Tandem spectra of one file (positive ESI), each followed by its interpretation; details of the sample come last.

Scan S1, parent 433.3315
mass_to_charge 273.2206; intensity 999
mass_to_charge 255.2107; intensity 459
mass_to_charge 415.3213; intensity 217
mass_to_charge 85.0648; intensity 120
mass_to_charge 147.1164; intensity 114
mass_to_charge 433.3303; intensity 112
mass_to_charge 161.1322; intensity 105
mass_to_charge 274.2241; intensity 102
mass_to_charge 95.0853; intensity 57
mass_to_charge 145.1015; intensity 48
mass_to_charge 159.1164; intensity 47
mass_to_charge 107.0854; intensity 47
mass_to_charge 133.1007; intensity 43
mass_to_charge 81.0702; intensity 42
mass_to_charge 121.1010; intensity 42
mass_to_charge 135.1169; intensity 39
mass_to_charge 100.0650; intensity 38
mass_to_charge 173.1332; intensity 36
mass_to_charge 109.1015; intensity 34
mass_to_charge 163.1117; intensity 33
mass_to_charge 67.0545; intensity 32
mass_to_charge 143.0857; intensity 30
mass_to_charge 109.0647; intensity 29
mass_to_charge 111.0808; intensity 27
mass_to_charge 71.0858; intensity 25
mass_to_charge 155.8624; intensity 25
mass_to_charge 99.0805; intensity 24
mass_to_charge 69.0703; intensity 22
Tentatively Barbourgenin, CC1C2C(CC3C4CCC5CC(O)CCC5(C)C4CCC32C)OC12CCC(CO)CO2 or a related isomer (C27H44O4, [M+H]+). Confidence 0.51. Elutes at 6.7 min.
Assigned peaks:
- 81.0702 = C6H9+
- 85.0648 = C5H9O+
- 95.0853 = C7H11+
- 107.0854 = C8H11+
- 121.1010 = C9H13+
- 133.1007 = C10H13+
- 145.1015 = C11H13+
- 147.1164 = C11H15+
- 159.1164 = C12H15+
- 161.1322 = C12H17+
- 255.2107 = C19H27+
- 273.2206 = C19H29O+
- 415.3213 = C27H43O3+
- 433.3303 = precursor
Structure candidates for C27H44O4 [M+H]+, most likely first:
- 0.05 Barbourgenin, CC1C2C(CC3C4CCC5CC(O)CCC5(C)C4CCC32C)OC12CCC(CO)CO2
- 0.05 CC1C2C(CC3C4CCC5CC(O)CCC5(C)C4CCC32C)OC12CCC(C)(O)CO2
- 0.04 CC1COC2(OC3CC4C5CCC6CC(O)CCC6(C)C5CCC4(C)C3C2C)C(O)C1
- 0.03 CC1COC(C2(O)OC3CC4C5CCC6CC(O)CCC6(C)C5CCC4(C)C3C2C)C1
- 0.83 something else

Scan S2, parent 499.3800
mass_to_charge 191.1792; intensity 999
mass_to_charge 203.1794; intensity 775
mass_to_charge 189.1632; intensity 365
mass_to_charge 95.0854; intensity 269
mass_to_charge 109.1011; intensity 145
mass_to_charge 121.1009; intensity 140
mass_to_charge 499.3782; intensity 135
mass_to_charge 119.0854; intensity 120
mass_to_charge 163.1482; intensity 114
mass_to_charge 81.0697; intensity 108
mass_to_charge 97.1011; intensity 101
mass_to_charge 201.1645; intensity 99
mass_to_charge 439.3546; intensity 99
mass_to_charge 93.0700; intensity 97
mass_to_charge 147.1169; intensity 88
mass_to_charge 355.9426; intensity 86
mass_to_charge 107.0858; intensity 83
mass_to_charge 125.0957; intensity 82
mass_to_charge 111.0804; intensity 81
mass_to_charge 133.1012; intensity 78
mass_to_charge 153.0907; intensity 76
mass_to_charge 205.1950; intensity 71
Fragments with one fitting formula: 163.1482 C12H19+, 147.1169 C11H15+, 133.1012 C10H13+, 125.0957 C8H13O+, 121.1009 C9H13+, 119.0854 C9H11+, 111.0804 C7H11O+, 109.1011 C8H13+, 107.0858 C8H11+, 97.1011 C7H13+, 95.0854 C7H11+, 93.0700 C7H9+, 81.0697 C6H9+. Candidate ion formulas, none certain: C29H55O4S+ 0.18. Elutes at 7.2 min.

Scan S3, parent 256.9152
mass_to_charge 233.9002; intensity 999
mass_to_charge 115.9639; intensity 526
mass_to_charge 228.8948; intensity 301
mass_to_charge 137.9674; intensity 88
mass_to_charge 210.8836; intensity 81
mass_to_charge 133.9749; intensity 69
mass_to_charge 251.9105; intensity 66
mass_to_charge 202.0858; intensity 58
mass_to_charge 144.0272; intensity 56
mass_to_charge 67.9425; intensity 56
Reads as inorganic or metal-containing ion. Confidence 0.80. Elutes at 11.9 min.

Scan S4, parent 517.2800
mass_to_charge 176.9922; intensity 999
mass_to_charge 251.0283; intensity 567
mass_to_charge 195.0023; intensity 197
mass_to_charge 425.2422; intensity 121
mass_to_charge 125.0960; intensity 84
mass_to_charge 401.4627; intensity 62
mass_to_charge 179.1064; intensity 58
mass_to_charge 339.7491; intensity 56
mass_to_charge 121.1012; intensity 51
Fragments with one fitting formula: 125.0960 C8H13O+, 121.1012 C9H13+. Elutes at 6.8 min.

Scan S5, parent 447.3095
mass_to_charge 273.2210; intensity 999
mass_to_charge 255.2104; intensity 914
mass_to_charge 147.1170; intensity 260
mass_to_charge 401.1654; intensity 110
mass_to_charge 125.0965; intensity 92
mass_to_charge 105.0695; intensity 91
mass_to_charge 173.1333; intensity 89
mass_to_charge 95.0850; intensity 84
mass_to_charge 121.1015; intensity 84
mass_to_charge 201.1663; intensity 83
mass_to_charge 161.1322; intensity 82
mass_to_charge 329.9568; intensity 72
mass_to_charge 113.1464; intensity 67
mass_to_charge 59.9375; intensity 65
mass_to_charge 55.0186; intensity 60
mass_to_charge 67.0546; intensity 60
Ion C27H43O5+, likely [M+H]+ of C27H42O5; structure open. Confidence 0.88. Elutes at 6.6 min.
Assigned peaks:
- 55.0186 = C3H3O+
- 67.0546 = C5H7+
- 95.0850 = C7H11+
- 105.0695 = C8H9+
- 121.1015 = C9H13+
- 125.0965 = C8H13O+
- 147.1170 = C11H15+
- 161.1322 = C12H17+
- 173.1333 = C13H17+
- 255.2104 = C19H27+
- 273.2210 = C19H29O+
Structure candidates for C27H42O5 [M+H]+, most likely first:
- 0.23 CC1COC2(OC3CC4C5CCC6CC(O)CCC6(C)C5CCC4(C)C3C2C)C(O)C1=O
- 0.04 CC1C2C(CC3C4CCC5CC(O)CCC5(C)C4CCC32C)OC12CCC(C(=O)O)CO2 (in silico)
- 0.73 something else

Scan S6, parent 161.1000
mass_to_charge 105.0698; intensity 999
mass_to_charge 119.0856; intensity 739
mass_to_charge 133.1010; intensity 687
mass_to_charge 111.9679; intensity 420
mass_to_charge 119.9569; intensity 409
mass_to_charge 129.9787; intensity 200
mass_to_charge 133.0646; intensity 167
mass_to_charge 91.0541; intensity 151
Not annotated. Elutes at 7.8 min.

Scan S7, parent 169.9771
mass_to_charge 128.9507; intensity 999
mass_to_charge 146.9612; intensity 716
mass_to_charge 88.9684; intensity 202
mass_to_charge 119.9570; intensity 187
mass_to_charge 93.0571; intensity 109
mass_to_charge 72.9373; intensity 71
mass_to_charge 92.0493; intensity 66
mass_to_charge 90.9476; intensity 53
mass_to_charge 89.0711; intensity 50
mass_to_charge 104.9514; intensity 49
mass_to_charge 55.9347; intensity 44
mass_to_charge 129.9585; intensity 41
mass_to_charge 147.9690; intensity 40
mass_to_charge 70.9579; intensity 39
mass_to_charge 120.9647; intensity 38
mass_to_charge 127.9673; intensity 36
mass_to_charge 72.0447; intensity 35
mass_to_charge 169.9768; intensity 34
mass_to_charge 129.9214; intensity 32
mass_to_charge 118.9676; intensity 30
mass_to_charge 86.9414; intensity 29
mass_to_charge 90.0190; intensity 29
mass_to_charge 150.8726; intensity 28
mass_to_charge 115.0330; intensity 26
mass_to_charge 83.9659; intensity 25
Reads as inorganic or metal-containing ion. Confidence 0.80. Elutes at 9.0 min.

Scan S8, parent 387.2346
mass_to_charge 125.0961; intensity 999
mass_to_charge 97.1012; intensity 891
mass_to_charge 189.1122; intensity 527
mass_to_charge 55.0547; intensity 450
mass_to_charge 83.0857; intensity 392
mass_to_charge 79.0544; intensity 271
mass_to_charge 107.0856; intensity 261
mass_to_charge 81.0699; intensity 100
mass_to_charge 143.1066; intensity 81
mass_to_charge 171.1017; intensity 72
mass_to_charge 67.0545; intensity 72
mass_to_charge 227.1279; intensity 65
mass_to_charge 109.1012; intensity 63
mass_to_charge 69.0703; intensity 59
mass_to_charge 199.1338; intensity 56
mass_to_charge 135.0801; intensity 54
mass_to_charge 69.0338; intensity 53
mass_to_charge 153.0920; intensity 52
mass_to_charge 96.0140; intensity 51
Candidate ion formulas, none certain: C18H36NaO7+ 0.65. Top candidate: [M+Na]+ of C18H36O7. If C18H36NaO7+: fragment formulas: 189.1122 C9H17O4+, 171.1017 C9H15O3+, 143.1066 C8H15O2+, 135.0801 C9H11O+, 125.0961 C8H13O+, 109.1012 C8H13+, 107.0856 C8H11+, 97.1012 C7H13+, 83.0857 C6H11+, 81.0699 C6H9+, 79.0544 C6H7+, 69.0703 C5H9+, 69.0338 C4H5O+, 67.0545 C5H7+, 55.0547 C4H7+. Elutes at 6.8 min.

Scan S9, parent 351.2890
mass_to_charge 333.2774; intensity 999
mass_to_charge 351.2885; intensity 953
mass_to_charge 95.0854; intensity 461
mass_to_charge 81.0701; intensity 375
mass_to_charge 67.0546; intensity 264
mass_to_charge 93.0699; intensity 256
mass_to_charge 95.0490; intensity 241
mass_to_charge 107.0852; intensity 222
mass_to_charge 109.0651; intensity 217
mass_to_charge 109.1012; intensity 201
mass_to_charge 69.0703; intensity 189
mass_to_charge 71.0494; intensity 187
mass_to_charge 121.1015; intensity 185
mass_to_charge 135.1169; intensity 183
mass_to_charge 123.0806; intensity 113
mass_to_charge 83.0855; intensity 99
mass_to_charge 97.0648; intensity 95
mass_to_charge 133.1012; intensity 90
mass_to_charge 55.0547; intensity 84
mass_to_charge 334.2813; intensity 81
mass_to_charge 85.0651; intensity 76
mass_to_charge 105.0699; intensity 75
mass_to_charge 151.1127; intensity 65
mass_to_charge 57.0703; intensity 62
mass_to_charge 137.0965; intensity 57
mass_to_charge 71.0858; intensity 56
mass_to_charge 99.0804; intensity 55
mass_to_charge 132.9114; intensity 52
Ion formula C22H39O3+; adduct and structure open. Confidence 1.00. Elutes at 7.2 min.
Assigned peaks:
- 55.0547 = C4H7+
- 57.0703 = C4H9+
- 67.0546 = C5H7+
- 69.0703 = C5H9+
- 71.0494 = C4H7O+
- 71.0858 = C5H11+
- 81.0701 = C6H9+
- 83.0855 = C6H11+
- 85.0651 = C5H9O+
- 93.0699 = C7H9+
- 95.0490 = C6H7O+
- 95.0854 = C7H11+
- 97.0648 = C6H9O+
- 99.0804 = C6H11O+
- 105.0699 = C8H9+
- 107.0852 = C8H11+
- 109.0651 = C7H9O+
- 109.1012 = C8H13+
- 121.1015 = C9H13+
- 123.0806 = C8H11O+
- 133.1012 = C10H13+
- 135.1169 = C10H15+
- 137.0965 = C9H13O+
- 351.2885 = precursor

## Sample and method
Organism or sample type: Homo sapiens
Mass spectrometer: Q Exactive
Preparation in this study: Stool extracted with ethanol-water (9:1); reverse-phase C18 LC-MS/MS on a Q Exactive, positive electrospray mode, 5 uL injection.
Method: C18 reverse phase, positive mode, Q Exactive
Extract: ethanol-water (9:1)
Material: stool
Time: visit 2
Treatment: sleep restriction/sleep loss
Study: ONR Primary - Stool
